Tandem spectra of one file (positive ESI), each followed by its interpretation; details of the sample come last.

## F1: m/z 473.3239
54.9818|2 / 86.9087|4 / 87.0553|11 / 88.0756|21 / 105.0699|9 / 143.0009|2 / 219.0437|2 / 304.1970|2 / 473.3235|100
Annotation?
The ion is C27H46NaO5+. Another ion of the same compound would help confirm this. Eluted at 303 s.

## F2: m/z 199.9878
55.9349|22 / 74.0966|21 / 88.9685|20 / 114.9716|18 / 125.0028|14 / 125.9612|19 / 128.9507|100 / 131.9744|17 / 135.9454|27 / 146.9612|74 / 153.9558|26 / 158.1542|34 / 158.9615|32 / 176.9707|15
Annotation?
Likely inorganic or metal-containing ion. Eluted at 299 s.

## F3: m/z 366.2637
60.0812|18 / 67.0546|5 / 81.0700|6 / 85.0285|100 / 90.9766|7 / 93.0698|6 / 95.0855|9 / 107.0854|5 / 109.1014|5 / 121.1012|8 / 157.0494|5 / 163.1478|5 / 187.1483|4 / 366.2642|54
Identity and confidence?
Tentatively the lipid CAR 14:3 (C21H35NO4, [M+H]+). Eluted at 301 s.

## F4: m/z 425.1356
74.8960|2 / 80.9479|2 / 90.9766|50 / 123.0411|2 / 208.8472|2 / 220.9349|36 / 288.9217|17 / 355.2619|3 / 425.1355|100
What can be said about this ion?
Tentative composition C22H26KO6+. Another ion of the same compound would help confirm this. Some main peaks are unassigned, so the spectrum may be mixed. Eluted at 301 s.

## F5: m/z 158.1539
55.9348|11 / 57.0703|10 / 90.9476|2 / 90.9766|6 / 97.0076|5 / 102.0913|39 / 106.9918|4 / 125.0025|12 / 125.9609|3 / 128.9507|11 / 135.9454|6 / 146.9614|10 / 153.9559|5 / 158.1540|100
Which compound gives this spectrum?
C9H20NO+; most likely C9H19NO as [M+H]+. No structure assigned. Eluted at 301 s.

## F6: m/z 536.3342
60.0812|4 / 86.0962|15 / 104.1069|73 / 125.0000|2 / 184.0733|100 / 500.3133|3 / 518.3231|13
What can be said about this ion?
Tentatively the lipid LPC 18:2;O (C26H50NO8P, [M+H]+). Eluted at 300 s.

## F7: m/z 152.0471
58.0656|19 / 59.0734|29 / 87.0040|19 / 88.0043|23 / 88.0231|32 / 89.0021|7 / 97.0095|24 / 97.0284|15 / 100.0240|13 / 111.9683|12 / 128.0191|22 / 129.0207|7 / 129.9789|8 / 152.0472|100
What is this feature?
By mass alone: 97.0284 C5H5O2+, 58.0656 C3H8N+. Eluted at 302 s.

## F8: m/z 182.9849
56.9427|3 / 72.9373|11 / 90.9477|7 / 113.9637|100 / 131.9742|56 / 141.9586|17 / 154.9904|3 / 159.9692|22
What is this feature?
Likely inorganic or metal-containing ion. Eluted at 304 s.
